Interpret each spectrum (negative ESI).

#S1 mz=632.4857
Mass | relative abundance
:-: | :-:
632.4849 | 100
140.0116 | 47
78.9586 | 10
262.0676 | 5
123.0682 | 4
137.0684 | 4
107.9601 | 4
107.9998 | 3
Likely the lipid PE-Cer 32:1;O2 (C34H69N2O6P, [M-H]-). What was isolated is the M+1 isotope of that ion. (p = 0.75). Retention time: 10.0 min. CE 30.

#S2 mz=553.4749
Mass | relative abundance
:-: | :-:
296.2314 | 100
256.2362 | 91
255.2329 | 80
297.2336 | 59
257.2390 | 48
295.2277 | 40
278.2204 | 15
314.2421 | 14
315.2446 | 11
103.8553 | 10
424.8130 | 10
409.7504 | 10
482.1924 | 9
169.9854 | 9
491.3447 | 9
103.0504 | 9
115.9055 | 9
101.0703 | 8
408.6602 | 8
Best ion formula, uncertain: C34H63O5-. What was isolated is the M+2 isotope of that ion. Retention time: 10.0 min. CE 30.

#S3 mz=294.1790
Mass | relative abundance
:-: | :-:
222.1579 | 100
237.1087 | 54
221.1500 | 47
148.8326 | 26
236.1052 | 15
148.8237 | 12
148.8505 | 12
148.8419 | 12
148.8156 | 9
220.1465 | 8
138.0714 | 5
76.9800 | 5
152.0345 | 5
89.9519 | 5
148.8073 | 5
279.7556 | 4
Ion formula C17H25O4-; adduct and structure open. What was isolated is the M+1 isotope of that ion. Retention time: 10.0 min. CE 30.

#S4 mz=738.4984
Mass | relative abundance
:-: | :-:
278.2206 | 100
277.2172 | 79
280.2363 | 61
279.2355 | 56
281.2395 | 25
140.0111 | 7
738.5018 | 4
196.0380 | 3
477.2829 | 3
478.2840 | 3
Ion formula C41H71NO8P-; adduct and structure open. What was isolated is the M+2 isotope of that ion. Retention time: 10.1 min. CE 30.

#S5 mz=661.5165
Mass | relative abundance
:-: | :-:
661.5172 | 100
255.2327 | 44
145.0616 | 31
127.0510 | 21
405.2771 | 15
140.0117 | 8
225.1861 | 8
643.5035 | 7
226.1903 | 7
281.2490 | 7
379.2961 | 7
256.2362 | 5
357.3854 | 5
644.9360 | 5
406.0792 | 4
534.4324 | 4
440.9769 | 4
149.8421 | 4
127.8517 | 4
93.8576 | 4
Best ion formula, uncertain: C39H69N2O6-. (p = 0.74). Retention time: 10.1 min. CE 30.
Assigned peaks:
m/z 127.0510 C5H7N2O2-
m/z 140.0117 C6H4O4-•
m/z 145.0616 C5H9N2O3-
m/z 225.1861 C14H25O2-
m/z 255.2327 C16H31O2-
m/z 281.2490 C18H33O2-
m/z 357.3854 C22H49N2O-
m/z 379.2961 C22H39N2O3-
m/z 405.2771 C23H37N2O4-
m/z 534.4324 C36H56NO2-
m/z 643.5035 C39H67N2O5-
m/z 661.5172 C39H69N2O6- precursor

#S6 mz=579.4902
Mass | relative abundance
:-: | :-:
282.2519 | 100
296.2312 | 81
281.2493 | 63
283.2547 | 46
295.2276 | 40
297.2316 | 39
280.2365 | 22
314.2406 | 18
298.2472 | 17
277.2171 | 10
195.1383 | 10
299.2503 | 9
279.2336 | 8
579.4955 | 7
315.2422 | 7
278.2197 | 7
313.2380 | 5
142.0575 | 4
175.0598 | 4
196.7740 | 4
Best ion formula, uncertain: C36H65O5-. What was isolated is the M+2 isotope of that ion. Retention time: 10.1 min. CE 30.

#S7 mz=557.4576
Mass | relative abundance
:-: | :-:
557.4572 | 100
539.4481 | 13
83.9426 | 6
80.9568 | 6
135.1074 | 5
Best ion formula, uncertain: C36H61O4-. Retention time: 10.1 min. CE 30.

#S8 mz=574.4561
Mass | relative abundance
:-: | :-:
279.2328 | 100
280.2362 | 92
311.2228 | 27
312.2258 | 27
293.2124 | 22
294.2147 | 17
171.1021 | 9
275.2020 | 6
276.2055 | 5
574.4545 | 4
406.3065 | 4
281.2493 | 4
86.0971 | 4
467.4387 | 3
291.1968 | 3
Ion formula C36H61O5-; adduct and structure open. What was isolated is the M+1 isotope of that ion. (p = 0.97). Retention time: 10.1 min. CE 30.

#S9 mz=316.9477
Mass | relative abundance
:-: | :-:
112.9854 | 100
Likely inorganic or metal-containing ion. (p = 0.65). Retention time: 10.1 min. CE 30.

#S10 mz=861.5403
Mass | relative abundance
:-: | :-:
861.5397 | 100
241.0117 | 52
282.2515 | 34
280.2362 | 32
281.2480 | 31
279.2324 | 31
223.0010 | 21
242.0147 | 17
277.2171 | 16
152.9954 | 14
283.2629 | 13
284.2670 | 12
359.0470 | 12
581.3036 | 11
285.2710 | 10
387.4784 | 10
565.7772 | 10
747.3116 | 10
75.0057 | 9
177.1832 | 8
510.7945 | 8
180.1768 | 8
Likely the lipid PI 36:3 (C45H81O13P, [M-H]-). What was isolated is the M+2 isotope of that ion. (p = 0.83). Retention time: 10.1 min. CE 30.

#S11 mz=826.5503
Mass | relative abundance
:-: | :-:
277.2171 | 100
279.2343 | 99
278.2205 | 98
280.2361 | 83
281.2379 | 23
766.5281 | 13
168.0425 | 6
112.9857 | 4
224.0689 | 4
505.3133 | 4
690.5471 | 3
Ion formula C45H79NO10P-; adduct and structure open. What was isolated is the M+2 isotope of that ion. Retention time: 10.1 min. CE 30.

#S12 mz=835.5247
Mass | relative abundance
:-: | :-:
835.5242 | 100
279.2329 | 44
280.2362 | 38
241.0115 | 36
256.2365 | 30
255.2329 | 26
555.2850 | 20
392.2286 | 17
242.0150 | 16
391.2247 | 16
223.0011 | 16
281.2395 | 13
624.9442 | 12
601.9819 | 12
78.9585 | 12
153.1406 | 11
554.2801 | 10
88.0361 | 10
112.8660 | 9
Ion formula C43H78O13P-; adduct and structure open. What was isolated is the M+2 isotope of that ion. Retention time: 10.1 min. CE 30.

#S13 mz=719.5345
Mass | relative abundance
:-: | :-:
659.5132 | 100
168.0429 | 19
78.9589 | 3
Likely the lipid SM 32:1;O2 (C37H75N2O6P, [M+HCOO]-). (p = 0.87). Retention time: 10.1 min. CE 30.
Assigned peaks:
m/z 168.0429 C4H11NO4P-
m/z 659.5132 C36H72N2O6P-

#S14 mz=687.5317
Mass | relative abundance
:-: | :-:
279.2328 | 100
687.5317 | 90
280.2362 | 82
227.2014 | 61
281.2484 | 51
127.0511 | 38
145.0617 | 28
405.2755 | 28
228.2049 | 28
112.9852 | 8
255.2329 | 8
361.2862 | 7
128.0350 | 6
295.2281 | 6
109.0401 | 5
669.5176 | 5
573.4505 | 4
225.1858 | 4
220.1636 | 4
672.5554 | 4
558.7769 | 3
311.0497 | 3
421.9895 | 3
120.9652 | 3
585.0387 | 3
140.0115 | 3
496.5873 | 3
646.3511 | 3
Best ion formula, uncertain: C41H71N2O6-. (p = 0.81) The spectrum may be mixed. Retention time: 10.2 min. CE 30.
Assigned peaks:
m/z 109.0401 C5H5N2O-
m/z 127.0511 C5H7N2O2-
m/z 128.0350 C5H6NO3-
m/z 145.0617 C5H9N2O3-
m/z 227.2014 C14H27O2-
m/z 255.2329 C16H31O2-
m/z 279.2328 C18H31O2-
m/z 281.2484 C18H33O2-
m/z 295.2281 C18H31O3-
m/z 361.2862 C22H37N2O2-
m/z 405.2755 C23H37N2O4-
m/z 669.5176 C41H69N2O5-
m/z 687.5317 C41H71N2O6- precursor

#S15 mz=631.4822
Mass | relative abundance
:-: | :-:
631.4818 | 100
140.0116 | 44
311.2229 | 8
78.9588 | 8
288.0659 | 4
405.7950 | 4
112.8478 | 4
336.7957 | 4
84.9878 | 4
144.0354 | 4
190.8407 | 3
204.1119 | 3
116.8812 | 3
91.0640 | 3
C34H68N2O6P-; most likely C34H69N2O6P as [M-H]-. No structure assigned. (p = 0.94). Retention time: 10.2 min. CE 30.
Assigned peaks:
m/z 78.9588 O3P-
m/z 140.0116 C2H7NO4P-
m/z 631.4818 C34H68N2O6P- precursor

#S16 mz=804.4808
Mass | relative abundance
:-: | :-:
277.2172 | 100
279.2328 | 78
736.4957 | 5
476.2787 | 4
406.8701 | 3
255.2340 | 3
Likely the lipid PE 36:5 (C41H72NO8P, [M-H+HCOONa]-). This ion alone may not settle the call. (p = 0.88). Retention time: 10.2 min. CE 30.
Assigned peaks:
m/z 277.2172 C18H29O2-
m/z 279.2328 C18H31O2-

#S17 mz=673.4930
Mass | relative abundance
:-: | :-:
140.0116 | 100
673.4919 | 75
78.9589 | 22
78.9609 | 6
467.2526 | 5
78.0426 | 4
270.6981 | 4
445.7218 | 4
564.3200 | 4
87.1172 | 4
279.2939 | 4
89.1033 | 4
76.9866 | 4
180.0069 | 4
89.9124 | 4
A weak lead: PE-Cer 34:2;O3, C36H71N2O7P, [M-H]-. (p = 0.70). Retention time: 10.2 min. CE 30.
Assigned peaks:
m/z 78.9589 O3P-
m/z 140.0116 C2H7NO4P-
m/z 673.4919 C36H70N2O7P- precursor

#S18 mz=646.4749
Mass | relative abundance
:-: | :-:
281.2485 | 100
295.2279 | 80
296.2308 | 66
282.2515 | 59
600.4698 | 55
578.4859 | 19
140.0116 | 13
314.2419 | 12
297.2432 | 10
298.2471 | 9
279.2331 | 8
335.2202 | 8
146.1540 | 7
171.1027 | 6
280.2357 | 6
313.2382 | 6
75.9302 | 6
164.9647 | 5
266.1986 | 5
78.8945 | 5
Precursor loses CH2O2 to 600.4698. No formula scored well. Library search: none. Retention time: 10.2 min. CE 30.

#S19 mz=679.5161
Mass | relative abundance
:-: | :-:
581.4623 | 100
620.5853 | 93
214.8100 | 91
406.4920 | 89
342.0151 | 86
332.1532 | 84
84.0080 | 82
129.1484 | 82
Best ion formula, uncertain: C40H71O8-. This scan alone may not settle the call. Much of the strong signal is not assigned to this ion. Retention time: 10.2 min. CE 30.

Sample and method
Organism: Helicoverpa armigera
MS platform: Thermo Fusion Tribrid Orbitrap
Method: negative mode
Treatment: artificial diet (control)
Time: early response (0.5-6 h)
Material: whole larvae
Medium: artificial diet
Sample: sample source: Early
Data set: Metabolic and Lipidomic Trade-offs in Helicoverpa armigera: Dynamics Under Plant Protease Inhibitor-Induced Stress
